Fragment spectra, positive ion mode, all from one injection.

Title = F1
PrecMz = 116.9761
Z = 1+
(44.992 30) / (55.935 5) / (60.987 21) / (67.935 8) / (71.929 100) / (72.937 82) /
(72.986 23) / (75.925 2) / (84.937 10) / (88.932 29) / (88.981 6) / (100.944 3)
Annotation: Reads as inorganic or metal-containing ion.

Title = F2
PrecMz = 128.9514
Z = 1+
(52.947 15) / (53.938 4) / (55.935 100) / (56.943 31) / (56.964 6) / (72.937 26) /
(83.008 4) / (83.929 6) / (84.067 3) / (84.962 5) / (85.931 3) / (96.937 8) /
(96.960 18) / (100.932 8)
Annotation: Reads as inorganic or metal-containing ion.

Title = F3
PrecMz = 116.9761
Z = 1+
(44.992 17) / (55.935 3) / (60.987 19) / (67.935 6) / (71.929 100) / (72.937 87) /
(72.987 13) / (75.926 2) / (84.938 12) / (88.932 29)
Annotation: Reads as inorganic or metal-containing ion.

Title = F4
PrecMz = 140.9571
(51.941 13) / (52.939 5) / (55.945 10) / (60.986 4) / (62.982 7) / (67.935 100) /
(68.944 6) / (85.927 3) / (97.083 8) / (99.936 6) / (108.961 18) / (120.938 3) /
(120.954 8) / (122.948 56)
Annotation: Reads as inorganic or metal-containing ion.

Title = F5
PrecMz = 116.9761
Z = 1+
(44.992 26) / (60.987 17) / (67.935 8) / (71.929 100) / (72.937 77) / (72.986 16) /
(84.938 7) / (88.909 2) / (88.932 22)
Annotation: Reads as inorganic or metal-containing ion.

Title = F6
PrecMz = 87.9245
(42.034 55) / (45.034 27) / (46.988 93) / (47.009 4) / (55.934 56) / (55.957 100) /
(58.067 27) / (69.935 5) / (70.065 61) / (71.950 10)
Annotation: Reads as inorganic or metal-containing ion.

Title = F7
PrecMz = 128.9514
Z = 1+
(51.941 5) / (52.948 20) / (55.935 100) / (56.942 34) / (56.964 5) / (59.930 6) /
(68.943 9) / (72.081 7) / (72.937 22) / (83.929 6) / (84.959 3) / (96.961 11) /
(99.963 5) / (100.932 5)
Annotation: Reads as inorganic or metal-containing ion.

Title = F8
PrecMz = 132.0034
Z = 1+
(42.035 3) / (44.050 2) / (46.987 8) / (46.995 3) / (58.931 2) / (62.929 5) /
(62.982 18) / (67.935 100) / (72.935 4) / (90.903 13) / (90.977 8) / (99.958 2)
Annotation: Reads as inorganic or metal-containing ion.

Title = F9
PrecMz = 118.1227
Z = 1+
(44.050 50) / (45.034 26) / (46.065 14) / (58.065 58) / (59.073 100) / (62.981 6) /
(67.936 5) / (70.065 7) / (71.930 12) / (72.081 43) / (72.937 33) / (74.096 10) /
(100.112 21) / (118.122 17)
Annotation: Likely N,N-Diethylethanolamine, CCN(CC)CCO (C6H15NO, [M+H]+).
Structure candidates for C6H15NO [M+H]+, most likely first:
  78% N,N-Diethylethanolamine, CCN(CC)CCO
  22% not listed
Peak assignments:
  118.122 precursor
  100.112 C6H14N+
  74.096 C4H12N+
  72.081 C4H10N+
  70.065 C4H8N+
  58.065 C3H8N+
  46.065 C2H8N+
  45.034 C2H5O+
  44.050 C2H6N+

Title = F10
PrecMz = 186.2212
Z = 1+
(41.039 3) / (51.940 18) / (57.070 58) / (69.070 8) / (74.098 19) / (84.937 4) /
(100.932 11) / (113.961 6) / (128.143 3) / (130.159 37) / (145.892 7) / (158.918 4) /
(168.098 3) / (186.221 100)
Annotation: Best ion formula, uncertain: C12H28N+. The call may need more than this one scan.
Peak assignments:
  186.221 precursor
  130.159 C8H20N+
  128.143 C8H18N+
  69.070 C5H9+
  57.070 C4H9+
  41.039 C3H5+

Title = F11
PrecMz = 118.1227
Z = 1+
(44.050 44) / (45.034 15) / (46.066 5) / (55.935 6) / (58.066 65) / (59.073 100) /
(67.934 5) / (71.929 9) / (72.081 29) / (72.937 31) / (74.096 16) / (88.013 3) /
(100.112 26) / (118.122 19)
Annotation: Likely N,N-Diethylethanolamine, CCN(CC)CCO (C6H15NO, [M+H]+). Class: Organonitrogen compounds.
Structure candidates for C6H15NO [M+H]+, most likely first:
  83% N,N-Diethylethanolamine, CCN(CC)CCO
  17% not listed
Peak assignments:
  118.122 precursor
  100.112 C6H14N+
  74.096 C4H12N+
  72.081 C4H10N+
  58.066 C3H8N+
  46.066 C2H8N+
  45.034 C2H5O+
  44.050 C2H6N+

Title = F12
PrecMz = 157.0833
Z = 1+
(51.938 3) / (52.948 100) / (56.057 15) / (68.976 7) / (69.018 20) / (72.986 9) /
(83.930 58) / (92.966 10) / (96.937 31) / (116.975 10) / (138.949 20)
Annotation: Reads as inorganic or metal-containing ion.

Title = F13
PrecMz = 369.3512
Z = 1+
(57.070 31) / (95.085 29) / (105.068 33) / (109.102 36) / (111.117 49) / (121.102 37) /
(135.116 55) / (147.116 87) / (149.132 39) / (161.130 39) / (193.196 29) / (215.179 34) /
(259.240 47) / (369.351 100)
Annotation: Tentatively Cholesterol, CC(C)CCCC(C)C1CCC2C3CC=C4CC(O)CCC4(C)C3CCC12C (C27H46O, [M+H-H2O]+).
Structure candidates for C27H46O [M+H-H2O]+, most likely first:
  57% Cholesterol, CC(C)CCCC(C)C1CCC2C3CC=C4CC(O)CCC4(C)C3CCC12C
  43% not listed
Peak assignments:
  369.351 precursor
  259.240 C19H31+
  215.179 C16H23+
  193.196 C14H25+
  149.132 C11H17+
  147.116 C11H15+
  135.116 C10H15+
  121.102 C9H13+
  111.117 C8H15+
  95.085 C7H11+
  57.070 C4H9+

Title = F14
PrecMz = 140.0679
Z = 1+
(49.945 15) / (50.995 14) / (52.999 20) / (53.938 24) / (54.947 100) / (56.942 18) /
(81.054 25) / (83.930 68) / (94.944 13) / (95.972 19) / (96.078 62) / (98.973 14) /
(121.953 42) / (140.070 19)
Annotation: Best ion formula, uncertain: C5H11NNaO2+. The call may need more than this one scan. Some main peaks are unassigned, so the spectrum may be mixed.

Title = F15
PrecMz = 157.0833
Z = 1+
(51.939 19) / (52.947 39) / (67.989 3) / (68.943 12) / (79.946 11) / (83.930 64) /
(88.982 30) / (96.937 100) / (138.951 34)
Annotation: Reads as inorganic or metal-containing ion.

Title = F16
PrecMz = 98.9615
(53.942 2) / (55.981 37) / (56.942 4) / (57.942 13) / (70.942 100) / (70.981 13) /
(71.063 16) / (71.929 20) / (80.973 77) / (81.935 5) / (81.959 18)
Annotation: Reads as inorganic or metal-containing ion.

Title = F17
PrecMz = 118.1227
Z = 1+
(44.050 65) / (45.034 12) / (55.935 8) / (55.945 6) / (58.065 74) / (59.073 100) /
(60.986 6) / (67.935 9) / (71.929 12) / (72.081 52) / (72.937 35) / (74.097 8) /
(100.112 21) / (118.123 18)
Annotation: Likely N,N-Diethylethanolamine, CCN(CC)CCO (C6H15NO, [M+H]+). Class: Organonitrogen compounds.
Structure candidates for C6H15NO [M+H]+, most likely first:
  83% N,N-Diethylethanolamine, CCN(CC)CCO
  17% not listed
Peak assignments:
  118.123 precursor
  100.112 C6H14N+
  74.097 C4H12N+
  72.081 C4H10N+
  58.065 C3H8N+
  45.034 C2H5O+
  44.050 C2H6N+

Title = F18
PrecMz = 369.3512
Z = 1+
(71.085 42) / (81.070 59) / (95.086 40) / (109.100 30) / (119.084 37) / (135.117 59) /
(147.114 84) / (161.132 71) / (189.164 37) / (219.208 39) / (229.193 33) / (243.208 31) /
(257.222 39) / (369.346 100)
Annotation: Fragments with one fitting formula: 161.132 C12H17+, 135.117 C10H15+, 109.100 C8H13+, 95.086 C7H11+, 81.070 C6H9+, 71.085 C5H11+. No formula scored well. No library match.

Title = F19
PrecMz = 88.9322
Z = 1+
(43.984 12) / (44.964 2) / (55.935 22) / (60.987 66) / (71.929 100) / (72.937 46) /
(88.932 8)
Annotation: Reads as inorganic or metal-containing ion.

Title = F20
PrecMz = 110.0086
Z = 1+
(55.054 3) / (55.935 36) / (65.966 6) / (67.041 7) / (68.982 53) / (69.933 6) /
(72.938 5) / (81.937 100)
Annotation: Reads as inorganic or metal-containing ion.

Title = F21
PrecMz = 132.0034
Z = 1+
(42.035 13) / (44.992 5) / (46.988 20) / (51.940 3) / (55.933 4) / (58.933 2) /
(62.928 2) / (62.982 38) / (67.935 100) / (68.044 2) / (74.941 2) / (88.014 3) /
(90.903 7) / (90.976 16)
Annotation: Reads as inorganic or metal-containing ion.

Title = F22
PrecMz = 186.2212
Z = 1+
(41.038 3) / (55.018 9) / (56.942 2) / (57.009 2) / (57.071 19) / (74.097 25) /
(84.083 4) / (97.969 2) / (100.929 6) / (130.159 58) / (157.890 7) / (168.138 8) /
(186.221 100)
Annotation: Best ion formula, uncertain: C12H28N+. The call may need more than this one scan.
Peak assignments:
  186.221 precursor
  130.159 C8H20N+
  74.097 C4H12N+
  57.071 C4H9+
  41.038 C3H5+

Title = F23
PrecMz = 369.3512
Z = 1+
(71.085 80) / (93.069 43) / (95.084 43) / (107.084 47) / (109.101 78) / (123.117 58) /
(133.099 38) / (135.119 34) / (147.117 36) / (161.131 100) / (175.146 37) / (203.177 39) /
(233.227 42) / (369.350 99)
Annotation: Ion formula C27H45+; adduct and structure open.

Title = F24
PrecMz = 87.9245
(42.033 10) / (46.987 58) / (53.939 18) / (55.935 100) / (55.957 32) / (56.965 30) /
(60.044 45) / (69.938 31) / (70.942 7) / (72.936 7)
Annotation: Reads as inorganic or metal-containing ion.

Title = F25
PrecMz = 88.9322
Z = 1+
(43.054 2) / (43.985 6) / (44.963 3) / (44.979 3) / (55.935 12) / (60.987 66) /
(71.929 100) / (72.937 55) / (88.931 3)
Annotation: Reads as inorganic or metal-containing ion.

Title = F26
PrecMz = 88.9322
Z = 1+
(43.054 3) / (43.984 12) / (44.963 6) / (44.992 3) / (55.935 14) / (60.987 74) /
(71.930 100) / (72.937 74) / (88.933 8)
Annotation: Reads as inorganic or metal-containing ion.

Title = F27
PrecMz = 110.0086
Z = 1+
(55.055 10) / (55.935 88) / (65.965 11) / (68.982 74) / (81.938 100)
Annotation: Reads as inorganic or metal-containing ion.

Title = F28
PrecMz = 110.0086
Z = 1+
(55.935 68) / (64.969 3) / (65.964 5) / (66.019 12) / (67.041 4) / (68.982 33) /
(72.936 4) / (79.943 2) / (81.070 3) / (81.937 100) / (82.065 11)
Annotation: Reads as inorganic or metal-containing ion.

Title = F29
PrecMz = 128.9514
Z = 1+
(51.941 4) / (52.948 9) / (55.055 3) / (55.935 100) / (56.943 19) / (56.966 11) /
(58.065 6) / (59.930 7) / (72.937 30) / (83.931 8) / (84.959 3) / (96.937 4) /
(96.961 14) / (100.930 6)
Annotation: Reads as inorganic or metal-containing ion.

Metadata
Species: Homo sapiens
Instrument: 6545 Q-TOF LC/MS
Data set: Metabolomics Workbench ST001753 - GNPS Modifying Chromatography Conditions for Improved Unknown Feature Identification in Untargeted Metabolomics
Tags: GNPS
